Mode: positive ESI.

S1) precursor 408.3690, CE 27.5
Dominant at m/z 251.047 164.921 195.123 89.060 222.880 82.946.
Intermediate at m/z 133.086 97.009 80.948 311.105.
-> Tentative composition C22H50NO5+. The call may need more than this one scan. Much of the strong signal is not assigned to this ion. The spectrum may be mixed. Eluted at 1.7 min.

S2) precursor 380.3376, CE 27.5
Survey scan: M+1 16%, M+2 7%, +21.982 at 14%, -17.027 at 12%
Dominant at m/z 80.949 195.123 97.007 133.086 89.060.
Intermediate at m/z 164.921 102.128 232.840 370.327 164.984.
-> Composition C20H46NO5+; not identified further. Much of the strong signal is not assigned to this ion. Eluted at 1.8 min.

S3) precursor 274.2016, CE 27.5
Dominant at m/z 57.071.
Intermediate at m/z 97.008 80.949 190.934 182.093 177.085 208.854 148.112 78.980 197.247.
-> Tentative composition C14H28NO4+. Another ion of the same compound would help confirm this. The spectrum may be mixed. Eluted at 1.2 min.
Peaks: 148.112 = C10H14N+ (C4H14O4 lost); 57.071 = C4H9+

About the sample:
Organism or sample type: Homo sapiens
MS platform: Thermo Q Exactive Orbitrap
This injection: extract: hexane phase; time: day 12; treatment: adipogenic differentiation cocktail; strain: TERT-hWA; method: hexane phase; reversed phase C18; positive mode; material: Adipocyte spheroids
Dataset: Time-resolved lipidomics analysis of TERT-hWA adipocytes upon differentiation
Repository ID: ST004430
